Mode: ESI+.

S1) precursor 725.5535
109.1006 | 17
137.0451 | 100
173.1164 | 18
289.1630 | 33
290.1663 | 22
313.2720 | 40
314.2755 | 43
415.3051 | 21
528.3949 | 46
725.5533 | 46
Fragments with one fitting formula: 173.1164 C9H17O3+, 137.0451 C5H5N4O+, 109.1006 C8H13+. tR 658 s.

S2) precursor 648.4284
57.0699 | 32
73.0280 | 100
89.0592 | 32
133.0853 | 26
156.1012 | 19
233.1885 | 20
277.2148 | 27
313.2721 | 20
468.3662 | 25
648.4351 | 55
Ranked ion formulas (unconfirmed): C33H62NO11+ 0.79. Under C33H62NO11+: main product ions: 468.3662 C27H50NO5+, 313.2721 C19H37O3+, 277.2148 C18H29O2+, 233.1885 C16H25O+, 156.1012 C8H14NO2+, 133.0853 C6H13O3+, 89.0592 C4H9O2+, 73.0280 C3H5O2+, 57.0699 C4H9+. Neutral losses: C6H12O6 to 468.3662. tR 622 s.

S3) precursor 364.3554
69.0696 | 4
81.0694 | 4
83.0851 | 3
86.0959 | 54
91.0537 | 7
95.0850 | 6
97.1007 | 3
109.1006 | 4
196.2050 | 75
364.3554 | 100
Ion formula probably C24H46NO+. tR 599 s.
Assigned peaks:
  69.0696: C5H9+
  81.0694: C6H9+
  83.0851: C6H11+
  86.0959: C5H12N+
  91.0537: C7H7+
  95.0850: C7H11+
  109.1006: C8H13+
  196.2050: C13H26N+
  364.3554: precursor

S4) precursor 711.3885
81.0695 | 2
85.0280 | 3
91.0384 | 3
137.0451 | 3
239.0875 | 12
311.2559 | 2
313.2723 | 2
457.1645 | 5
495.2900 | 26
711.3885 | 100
Ion C35H60NaO13+, likely [M+Na]+ of C35H60O13; structure open. This scan alone may not settle the call. tR 628 s.
Assigned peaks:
  81.0695: C6H9+
  85.0280: C4H5O2+
  91.0384: C3H7O3+
  239.0875: C10H16NaO5+
  311.2559: C19H35O3+
  313.2723: C19H37O3+
  457.1645: C19H30NaO11+
  495.2900: C25H44NaO8+
  711.3885: precursor

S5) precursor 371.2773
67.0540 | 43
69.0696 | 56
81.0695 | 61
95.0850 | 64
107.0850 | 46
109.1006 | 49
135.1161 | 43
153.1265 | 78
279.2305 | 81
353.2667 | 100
Tentatively the lipid MG 18:2;O (C21H38O5, [M+H]+). tR 601 s.
Assigned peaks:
  67.0540: C5H7+
  69.0696: C5H9+
  81.0695: C6H9+
  95.0850: C7H11+
  107.0850: C8H11+
  109.1006: C8H13+
  135.1161: C10H15+
  153.1265: C10H17O+
  279.2305: C18H31O2+ (C3H8O3 lost)
  353.2667: C21H37O4+ (H2O lost)

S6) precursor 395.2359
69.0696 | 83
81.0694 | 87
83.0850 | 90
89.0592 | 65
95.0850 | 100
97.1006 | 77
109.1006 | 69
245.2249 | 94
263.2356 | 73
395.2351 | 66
Ranked ion formulas (unconfirmed): C19H40O4PS+ 0.18. Fragments with one fitting formula: 109.1006 C8H13+, 97.1006 C7H13+, 95.0850 C7H11+, 89.0592 C4H9O2+, 83.0850 C6H11+, 81.0694 C6H9+, 69.0696 C5H9+. tR 650 s.

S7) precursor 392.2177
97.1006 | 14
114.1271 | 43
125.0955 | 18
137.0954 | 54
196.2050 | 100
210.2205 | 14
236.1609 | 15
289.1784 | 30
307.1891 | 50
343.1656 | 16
Ion formula probably C19H35ClNO5+. tR 608 s.
Assigned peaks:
  97.1006: C7H13+
  125.0955: C8H13O+
  137.0954: C9H13O+
  196.2050: C13H26N+
  210.2205: C14H28N+
  343.1656: C18H28ClO4+ (CH7NO lost)

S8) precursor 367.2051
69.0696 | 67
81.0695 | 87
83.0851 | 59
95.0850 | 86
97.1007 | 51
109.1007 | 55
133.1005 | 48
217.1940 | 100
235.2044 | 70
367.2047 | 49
Fragments with one fitting formula: 133.1005 C10H13+, 109.1007 C8H13+, 97.1007 C7H13+, 95.0850 C7H11+, 83.0851 C6H11+, 81.0695 C6H9+, 69.0696 C5H9+. tR 617 s.

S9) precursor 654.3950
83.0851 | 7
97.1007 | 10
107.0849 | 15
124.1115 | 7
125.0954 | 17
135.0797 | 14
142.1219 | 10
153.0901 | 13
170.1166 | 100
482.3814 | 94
Ranked ion formulas (unconfirmed): C31H61NO11P+ 0.20. Fragments with one fitting formula: 170.1166 C9H16NO2+, 153.0901 C9H13O2+, 142.1219 C8H16NO+, 135.0797 C9H11O+, 125.0954 C8H13O+, 124.1115 C8H14N+, 107.0849 C8H11+, 97.1007 C7H13+, 83.0851 C6H11+. tR 615 s.

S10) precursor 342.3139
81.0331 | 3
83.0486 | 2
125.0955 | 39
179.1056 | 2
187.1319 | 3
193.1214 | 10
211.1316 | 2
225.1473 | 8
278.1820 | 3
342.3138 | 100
Fragments with one fitting formula: 125.0955 C8H13O+, 83.0486 C5H7O+, 81.0331 C5H5O+. tR 613 s.

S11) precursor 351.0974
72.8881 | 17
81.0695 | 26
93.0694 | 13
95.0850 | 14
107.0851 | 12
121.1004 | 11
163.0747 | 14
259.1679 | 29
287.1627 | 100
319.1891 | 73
Ion C19H20KO4+, likely [M+K]+ of C19H20O4; structure open. Much of the strong signal is not assigned to this ion. tR 605 s.

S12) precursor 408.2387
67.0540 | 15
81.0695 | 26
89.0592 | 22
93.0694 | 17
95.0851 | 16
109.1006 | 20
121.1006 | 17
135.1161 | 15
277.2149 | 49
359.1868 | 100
Ion C19H38NO6S+, likely [M+NH4]+ of C19H34O6S; structure open. tR 597 s.
Assigned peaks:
  67.0540: C5H7+
  81.0695: C6H9+
  89.0592: C4H9O2+
  93.0694: C7H9+
  95.0851: C7H11+
  109.1006: C8H13+
  121.1006: C9H13+
  135.1161: C10H15+
  277.2149: C18H29O2+
  359.1868: C18H31O5S+ (CH7NO lost)

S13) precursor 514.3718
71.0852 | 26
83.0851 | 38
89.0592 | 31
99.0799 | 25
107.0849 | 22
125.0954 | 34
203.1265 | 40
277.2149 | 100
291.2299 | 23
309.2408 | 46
Ion formula probably C28H52NO7+. tR 621 s.
Assigned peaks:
  71.0852: C5H11+
  83.0851: C6H11+
  99.0799: C6H11O+
  107.0849: C8H11+
  125.0954: C8H13O+
  203.1265: C10H19O4+
  277.2149: C18H29O2+
  291.2299: C19H31O2+
  309.2408: C19H33O3+

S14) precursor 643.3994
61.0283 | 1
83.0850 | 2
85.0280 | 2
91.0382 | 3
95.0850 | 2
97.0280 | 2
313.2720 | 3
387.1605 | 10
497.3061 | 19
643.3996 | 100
Ranked ion formulas (unconfirmed): C32H60NaO11+ 0.09. Fragments with one fitting formula: 97.0280 C5H5O2+, 95.0850 C7H11+, 91.0382 C3H7O3+, 85.0280 C4H5O2+, 83.0850 C6H11+, 61.0283 C2H5O2+. tR 642 s.

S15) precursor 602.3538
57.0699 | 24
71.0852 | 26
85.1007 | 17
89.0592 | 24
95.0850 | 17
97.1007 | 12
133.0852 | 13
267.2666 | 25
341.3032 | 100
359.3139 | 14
Tentatively the lipid SQMG 18:0 (C27H52O11S, [M+NH4]+). tR 626 s.
Assigned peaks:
  57.0699: C4H9+
  71.0852: C5H11+
  85.1007: C6H13+
  89.0592: C4H9O2+
  95.0850: C7H11+
  97.1007: C7H13+
  133.0852: C6H13O3+
  267.2666: C18H35O+
  341.3032: C21H41O3+
  359.3139: C21H43O4+

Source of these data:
Source given for the study: environmental samples
Preparation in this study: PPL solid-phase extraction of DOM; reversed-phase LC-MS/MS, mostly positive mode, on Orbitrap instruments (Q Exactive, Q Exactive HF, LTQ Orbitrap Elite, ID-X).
Method: laboratory 30
Material: algae extract
Extract: PPL solid-phase extraction
Study: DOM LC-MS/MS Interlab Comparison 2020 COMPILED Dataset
